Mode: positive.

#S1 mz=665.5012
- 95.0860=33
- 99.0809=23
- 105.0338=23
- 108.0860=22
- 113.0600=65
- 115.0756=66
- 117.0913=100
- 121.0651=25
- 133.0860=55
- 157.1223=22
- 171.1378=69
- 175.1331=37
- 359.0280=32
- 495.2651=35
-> By mass alone: 121.0651 C8H9O+, 117.0913 C6H13O2+, 115.0756 C6H11O2+, 113.0600 C6H9O2+, 99.0809 C6H11O+, 95.0860 C7H11+. Elutes at 32.2 min.

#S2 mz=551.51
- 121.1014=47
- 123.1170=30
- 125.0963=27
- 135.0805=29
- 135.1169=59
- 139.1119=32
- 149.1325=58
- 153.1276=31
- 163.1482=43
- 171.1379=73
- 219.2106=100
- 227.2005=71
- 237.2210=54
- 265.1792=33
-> By mass alone: 163.1482 C12H19+, 149.1325 C11H17+, 135.1169 C10H15+, 123.1170 C9H15+, 121.1014 C9H13+. Elutes at 32.4 min.

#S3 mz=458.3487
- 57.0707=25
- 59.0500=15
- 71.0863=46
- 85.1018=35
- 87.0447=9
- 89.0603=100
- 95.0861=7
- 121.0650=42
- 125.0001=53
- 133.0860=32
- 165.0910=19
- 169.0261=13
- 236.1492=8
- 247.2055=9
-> By mass alone: 95.0861 C7H11+, 89.0603 C4H9O2+, 87.0447 C4H7O2+, 85.1018 C6H13+, 71.0863 C5H11+, 59.0500 C3H7O+, 57.0707 C4H9+. Commonly read as 89.0603 (polyethylene glycol unit), though other structures fit. Elutes at 32.3 min.

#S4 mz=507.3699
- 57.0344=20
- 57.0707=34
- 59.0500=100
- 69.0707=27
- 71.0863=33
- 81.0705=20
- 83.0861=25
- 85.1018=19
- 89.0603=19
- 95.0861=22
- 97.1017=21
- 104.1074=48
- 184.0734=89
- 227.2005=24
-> By mass alone: 104.1074 C5H14NO+, 97.1017 C7H13+, 95.0861 C7H11+, 89.0603 C4H9O2+, 85.1018 C6H13+, 83.0861 C6H11+, 81.0705 C6H9+, 71.0863 C5H11+, 69.0707 C5H9+, 59.0500 C3H7O+, 57.0707 C4H9+, 57.0344 C3H5O+. Commonly read as 104.1074 (choline), 89.0603 (polyethylene glycol unit), though other structures fit. Elutes at 32.4 min.

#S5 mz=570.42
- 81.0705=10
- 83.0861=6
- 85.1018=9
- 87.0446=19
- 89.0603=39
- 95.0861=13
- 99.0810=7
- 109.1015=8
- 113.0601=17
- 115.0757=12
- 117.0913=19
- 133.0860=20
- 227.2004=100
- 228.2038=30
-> By mass alone: 117.0913 C6H13O2+, 115.0757 C6H11O2+, 113.0601 C6H9O2+, 109.1015 C8H13+, 99.0810 C6H11O+, 95.0861 C7H11+, 89.0603 C4H9O2+, 87.0446 C4H7O2+, 85.1018 C6H13+, 83.0861 C6H11+, 81.0705 C6H9+. Commonly read as 89.0603 (polyethylene glycol unit), though other structures fit. Elutes at 32.3 min.

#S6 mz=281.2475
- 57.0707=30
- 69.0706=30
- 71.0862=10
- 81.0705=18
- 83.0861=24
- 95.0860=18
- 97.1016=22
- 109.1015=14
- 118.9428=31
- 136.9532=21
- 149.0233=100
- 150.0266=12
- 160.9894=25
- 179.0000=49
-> By mass alone: 109.1015 C8H13+, 97.1016 C7H13+, 95.0860 C7H11+, 83.0861 C6H11+, 81.0705 C6H9+, 71.0862 C5H11+, 69.0706 C5H9+, 57.0707 C4H9+. Elutes at 32.1 min.

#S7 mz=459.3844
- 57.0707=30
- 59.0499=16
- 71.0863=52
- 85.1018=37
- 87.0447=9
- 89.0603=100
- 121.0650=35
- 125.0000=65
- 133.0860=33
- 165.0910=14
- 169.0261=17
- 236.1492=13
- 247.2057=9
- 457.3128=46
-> By mass alone: 121.0650 C8H9O+, 89.0603 C4H9O2+, 87.0447 C4H7O2+, 85.1018 C6H13+, 71.0863 C5H11+, 59.0499 C3H7O+, 57.0707 C4H9+. Commonly read as 89.0603 (polyethylene glycol unit), though other structures fit. Elutes at 32.2 min.

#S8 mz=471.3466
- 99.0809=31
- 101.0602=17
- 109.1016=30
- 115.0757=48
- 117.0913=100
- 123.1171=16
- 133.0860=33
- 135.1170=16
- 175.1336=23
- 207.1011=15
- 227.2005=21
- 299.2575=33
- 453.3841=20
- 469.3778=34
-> By mass alone: 135.1170 C10H15+, 123.1171 C9H15+, 117.0913 C6H13O2+, 115.0757 C6H11O2+, 109.1016 C8H13+, 101.0602 C5H9O2+, 99.0809 C6H11O+. Elutes at 32.4 min.

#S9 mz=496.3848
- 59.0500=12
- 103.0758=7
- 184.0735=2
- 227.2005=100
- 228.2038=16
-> By mass alone: 103.0758 C5H11O2+, 59.0500 C3H7O+. Elutes at 32.3 min.

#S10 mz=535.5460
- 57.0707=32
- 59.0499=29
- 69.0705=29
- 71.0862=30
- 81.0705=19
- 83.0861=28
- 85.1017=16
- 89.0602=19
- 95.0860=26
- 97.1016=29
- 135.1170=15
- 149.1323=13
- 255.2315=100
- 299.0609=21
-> By mass alone: 135.1170 C10H15+, 97.1016 C7H13+, 95.0860 C7H11+, 89.0602 C4H9O2+, 85.1017 C6H13+, 83.0861 C6H11+, 81.0705 C6H9+, 71.0862 C5H11+, 69.0705 C5H9+, 59.0499 C3H7O+, 57.0707 C4H9+. Commonly read as 89.0602 (polyethylene glycol unit), though other structures fit. Elutes at 32.2 min.

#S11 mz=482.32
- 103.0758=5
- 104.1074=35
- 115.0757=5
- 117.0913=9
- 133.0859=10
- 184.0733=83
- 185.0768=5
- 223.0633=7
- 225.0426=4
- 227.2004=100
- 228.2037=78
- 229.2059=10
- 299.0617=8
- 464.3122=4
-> By mass alone: 117.0913 C6H13O2+, 115.0757 C6H11O2+, 104.1074 C5H14NO+. Commonly read as 104.1074 (choline), though other structures fit. Elutes at 32.3 min.

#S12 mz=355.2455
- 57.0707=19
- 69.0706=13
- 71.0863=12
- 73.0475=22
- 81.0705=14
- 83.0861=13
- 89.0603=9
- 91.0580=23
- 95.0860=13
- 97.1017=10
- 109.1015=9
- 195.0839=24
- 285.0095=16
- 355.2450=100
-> By mass alone: 109.1015 C8H13+, 97.1017 C7H13+, 95.0860 C7H11+, 89.0603 C4H9O2+, 83.0861 C6H11+, 81.0705 C6H9+, 71.0863 C5H11+, 69.0706 C5H9+, 57.0707 C4H9+. Commonly read as 89.0603 (polyethylene glycol unit), though other structures fit. Elutes at 32.1 min.

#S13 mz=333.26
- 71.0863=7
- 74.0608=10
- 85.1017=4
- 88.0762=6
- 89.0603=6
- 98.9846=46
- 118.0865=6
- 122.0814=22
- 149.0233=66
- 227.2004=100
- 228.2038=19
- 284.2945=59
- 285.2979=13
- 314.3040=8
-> By mass alone: 122.0814 C4H12NO3+, 118.0865 C5H12NO2+, 89.0603 C4H9O2+, 88.0762 C4H10NO+, 74.0608 C3H8NO+, 71.0863 C5H11+. Elutes at 32.3 min.

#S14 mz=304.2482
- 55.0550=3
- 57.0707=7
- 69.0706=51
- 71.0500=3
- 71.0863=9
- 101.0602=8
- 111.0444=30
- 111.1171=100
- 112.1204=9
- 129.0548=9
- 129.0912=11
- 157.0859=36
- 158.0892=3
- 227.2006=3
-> By mass alone: 111.1171 C8H15+, 101.0602 C5H9O2+, 71.0863 C5H11+, 69.0706 C5H9+, 57.0707 C4H9+. Elutes at 32.1 min.

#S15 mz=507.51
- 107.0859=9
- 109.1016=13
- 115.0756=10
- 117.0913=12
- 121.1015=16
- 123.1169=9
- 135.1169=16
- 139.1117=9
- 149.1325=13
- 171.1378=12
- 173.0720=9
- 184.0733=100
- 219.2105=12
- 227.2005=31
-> By mass alone: 149.1325 C11H17+, 135.1169 C10H15+, 123.1169 C9H15+, 121.1015 C9H13+, 117.0913 C6H13O2+, 109.1016 C8H13+, 107.0859 C8H11+. Elutes at 32.4 min.

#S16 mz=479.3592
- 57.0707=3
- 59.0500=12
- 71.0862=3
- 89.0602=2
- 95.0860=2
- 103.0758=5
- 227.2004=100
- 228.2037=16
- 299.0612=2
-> By mass alone: 59.0500 C3H7O+. Elutes at 32.4 min.

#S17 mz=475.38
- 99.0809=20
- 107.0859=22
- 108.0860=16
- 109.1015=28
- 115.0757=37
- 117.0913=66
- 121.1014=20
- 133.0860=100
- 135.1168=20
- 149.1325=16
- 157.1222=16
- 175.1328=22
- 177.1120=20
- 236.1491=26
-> By mass alone: 149.1325 C11H17+, 135.1168 C10H15+, 121.1014 C9H13+, 117.0913 C6H13O2+, 115.0757 C6H11O2+, 109.1015 C8H13+, 107.0859 C8H11+, 99.0809 C6H11O+. Elutes at 32.4 min.

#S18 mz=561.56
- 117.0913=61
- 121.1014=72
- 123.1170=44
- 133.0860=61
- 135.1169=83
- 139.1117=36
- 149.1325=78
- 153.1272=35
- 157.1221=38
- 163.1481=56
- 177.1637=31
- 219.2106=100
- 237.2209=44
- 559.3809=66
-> By mass alone: 149.1325 C11H17+, 135.1169 C10H15+, 123.1170 C9H15+, 121.1014 C9H13+, 117.0913 C6H13O2+. Elutes at 32.4 min.

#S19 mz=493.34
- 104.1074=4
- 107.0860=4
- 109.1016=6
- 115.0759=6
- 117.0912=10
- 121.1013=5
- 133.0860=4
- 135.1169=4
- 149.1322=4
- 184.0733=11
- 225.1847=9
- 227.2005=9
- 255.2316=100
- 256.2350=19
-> By mass alone: 115.0759 C6H11O2+, 109.1016 C8H13+. Elutes at 32.2 min.

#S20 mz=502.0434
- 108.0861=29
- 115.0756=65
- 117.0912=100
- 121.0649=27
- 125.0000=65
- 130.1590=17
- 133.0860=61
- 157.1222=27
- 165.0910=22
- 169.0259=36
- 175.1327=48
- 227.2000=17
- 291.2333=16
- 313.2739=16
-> By mass alone: 130.1590 C8H20N+, 115.0756 C6H11O2+. Elutes at 32.3 min.

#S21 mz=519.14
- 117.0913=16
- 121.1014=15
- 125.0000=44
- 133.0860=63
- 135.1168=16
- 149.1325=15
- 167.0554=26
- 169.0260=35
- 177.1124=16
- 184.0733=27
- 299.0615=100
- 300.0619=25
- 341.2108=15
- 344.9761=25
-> By mass alone: 149.1325 C11H17+, 135.1168 C10H15+, 121.1014 C9H13+, 117.0913 C6H13O2+. Elutes at 32.3 min.

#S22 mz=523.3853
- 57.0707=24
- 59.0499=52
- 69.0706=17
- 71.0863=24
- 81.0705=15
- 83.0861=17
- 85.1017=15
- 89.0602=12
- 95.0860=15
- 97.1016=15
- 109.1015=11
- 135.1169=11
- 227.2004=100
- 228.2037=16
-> By mass alone: 135.1169 C10H15+, 109.1015 C8H13+, 97.1016 C7H13+, 95.0860 C7H11+, 89.0602 C4H9O2+, 85.1017 C6H13+, 83.0861 C6H11+, 81.0705 C6H9+, 71.0863 C5H11+, 69.0706 C5H9+, 59.0499 C3H7O+, 57.0707 C4H9+. Elutes at 32.5 min.

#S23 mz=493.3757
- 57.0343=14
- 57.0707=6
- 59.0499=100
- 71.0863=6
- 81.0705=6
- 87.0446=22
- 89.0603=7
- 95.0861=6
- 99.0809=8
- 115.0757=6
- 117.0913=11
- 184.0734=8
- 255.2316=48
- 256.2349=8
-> By mass alone: 117.0913 C6H13O2+, 115.0757 C6H11O2+, 99.0809 C6H11O+, 95.0861 C7H11+, 89.0603 C4H9O2+, 87.0446 C4H7O2+, 81.0705 C6H9+, 71.0863 C5H11+, 59.0499 C3H7O+, 57.0707 C4H9+, 57.0343 C3H5O+. Elutes at 32.3 min.

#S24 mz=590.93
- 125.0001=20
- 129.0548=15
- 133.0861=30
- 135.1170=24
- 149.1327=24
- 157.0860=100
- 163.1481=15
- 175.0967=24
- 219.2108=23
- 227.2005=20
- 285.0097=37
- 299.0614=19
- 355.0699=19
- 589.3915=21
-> By mass alone: 149.1327 C11H17+, 135.1170 C10H15+. Elutes at 32.4 min.

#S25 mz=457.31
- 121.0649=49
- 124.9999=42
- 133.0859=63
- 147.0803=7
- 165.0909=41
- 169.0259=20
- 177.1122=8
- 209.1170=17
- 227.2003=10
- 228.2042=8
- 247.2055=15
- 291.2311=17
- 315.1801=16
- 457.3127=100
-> Unknown. Elutes at 32.4 min.

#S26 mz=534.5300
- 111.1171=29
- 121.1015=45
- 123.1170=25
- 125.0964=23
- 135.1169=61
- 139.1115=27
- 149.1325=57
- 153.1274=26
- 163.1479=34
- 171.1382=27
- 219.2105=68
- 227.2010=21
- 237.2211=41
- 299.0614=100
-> By mass alone: 149.1325 C11H17+, 135.1169 C10H15+, 125.0964 C8H13O+, 123.1170 C9H15+, 121.1015 C9H13+, 111.1171 C8H15+. Elutes at 32.1 min.

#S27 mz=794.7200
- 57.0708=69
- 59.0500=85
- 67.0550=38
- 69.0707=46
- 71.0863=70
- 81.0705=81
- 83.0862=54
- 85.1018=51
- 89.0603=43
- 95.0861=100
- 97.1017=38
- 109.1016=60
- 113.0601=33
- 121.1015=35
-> By mass alone: 121.1015 C9H13+, 113.0601 C6H9O2+, 109.1016 C8H13+, 97.1017 C7H13+, 95.0861 C7H11+, 89.0603 C4H9O2+, 85.1018 C6H13+, 83.0862 C6H11+, 81.0705 C6H9+, 71.0863 C5H11+, 69.0707 C5H9+, 67.0550 C5H7+, 59.0500 C3H7O+, 57.0708 C4H9+. Commonly read as 89.0603 (polyethylene glycol unit), though other structures fit. Elutes at 32.5 min.

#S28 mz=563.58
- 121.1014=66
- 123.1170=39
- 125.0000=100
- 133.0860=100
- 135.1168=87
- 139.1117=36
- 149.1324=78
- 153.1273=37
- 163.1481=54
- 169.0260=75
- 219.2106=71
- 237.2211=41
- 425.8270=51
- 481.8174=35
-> By mass alone: 149.1324 C11H17+, 135.1168 C10H15+, 123.1170 C9H15+, 121.1014 C9H13+. Elutes at 32.4 min.

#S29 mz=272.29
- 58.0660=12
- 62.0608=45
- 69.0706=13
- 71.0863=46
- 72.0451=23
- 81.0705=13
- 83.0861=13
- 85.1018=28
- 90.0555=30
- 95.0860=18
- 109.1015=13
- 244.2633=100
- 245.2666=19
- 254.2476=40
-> By mass alone: 72.0451 C3H6NO+, 71.0863 C5H11+, 69.0706 C5H9+, 62.0608 C2H8NO+, 58.0660 C3H8N+. Elutes at 32.5 min.

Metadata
Sample origin: Theonella swinhoei
Instrument: Q Exactive
Preparation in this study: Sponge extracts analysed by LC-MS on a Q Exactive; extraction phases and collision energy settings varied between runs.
Title: Theonella swinhoei (white chemotype)
